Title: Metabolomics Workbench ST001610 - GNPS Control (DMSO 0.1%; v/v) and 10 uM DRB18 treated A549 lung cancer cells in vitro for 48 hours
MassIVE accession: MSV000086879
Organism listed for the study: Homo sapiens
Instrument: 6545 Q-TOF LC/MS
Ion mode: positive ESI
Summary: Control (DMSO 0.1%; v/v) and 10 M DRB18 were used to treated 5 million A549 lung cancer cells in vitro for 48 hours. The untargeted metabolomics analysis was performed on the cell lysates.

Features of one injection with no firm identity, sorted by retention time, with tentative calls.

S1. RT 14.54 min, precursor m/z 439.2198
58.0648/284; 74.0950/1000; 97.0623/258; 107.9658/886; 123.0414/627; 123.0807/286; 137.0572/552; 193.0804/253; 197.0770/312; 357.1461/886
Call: Low-mass fragments fit 123.0807 C8H11O+, 58.0648 C3H8N+.

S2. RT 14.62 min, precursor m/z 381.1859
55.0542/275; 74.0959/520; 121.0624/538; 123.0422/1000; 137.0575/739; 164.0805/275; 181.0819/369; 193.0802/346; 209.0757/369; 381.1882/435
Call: Low-mass fragments fit 74.0959 C4H12N+, 55.0542 C4H7+.

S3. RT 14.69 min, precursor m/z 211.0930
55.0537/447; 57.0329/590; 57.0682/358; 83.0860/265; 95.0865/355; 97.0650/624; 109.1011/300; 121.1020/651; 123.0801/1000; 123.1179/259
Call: Low-mass fragments fit 109.1011 C8H13+, 97.0650 C6H9O+, 83.0860 C6H11+, 57.0329 C3H5O+, 55.0537 C4H7+.

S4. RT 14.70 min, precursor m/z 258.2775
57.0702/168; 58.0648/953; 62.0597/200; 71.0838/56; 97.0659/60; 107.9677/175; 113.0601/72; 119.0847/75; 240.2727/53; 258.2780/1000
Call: Low-mass fragments fit 62.0597 C2H8NO+, 58.0648 C3H8N+, 57.0702 C4H9+.

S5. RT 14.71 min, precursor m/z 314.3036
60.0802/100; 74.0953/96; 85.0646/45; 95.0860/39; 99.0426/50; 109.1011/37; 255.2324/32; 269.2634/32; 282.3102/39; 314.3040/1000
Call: Low-mass fragments fit 109.1011 C8H13+, 95.0860 C7H11+, 74.0953 C4H12N+, 60.0802 C3H10N+.

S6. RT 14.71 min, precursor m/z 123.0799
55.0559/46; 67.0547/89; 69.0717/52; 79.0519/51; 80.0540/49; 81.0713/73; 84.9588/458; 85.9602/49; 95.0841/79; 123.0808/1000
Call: Best ion formula, uncertain: C8H11O+. A better scan would help confirm this.

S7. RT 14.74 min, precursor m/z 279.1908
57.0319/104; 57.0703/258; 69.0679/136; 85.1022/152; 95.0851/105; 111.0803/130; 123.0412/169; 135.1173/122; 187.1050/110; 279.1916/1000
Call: Low-mass fragments fit 135.1173 C10H15+, 95.0851 C7H11+, 57.0703 C4H9+.

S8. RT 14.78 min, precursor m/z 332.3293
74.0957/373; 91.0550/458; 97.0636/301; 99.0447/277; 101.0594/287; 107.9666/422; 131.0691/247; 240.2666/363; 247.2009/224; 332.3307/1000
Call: Low-mass fragments fit 99.0447 C5H7O2+, 91.0550 C7H7+, 74.0957 C4H12N+. Commonly read as 91.0550 (benzyl or tropylium), though other structures fit.
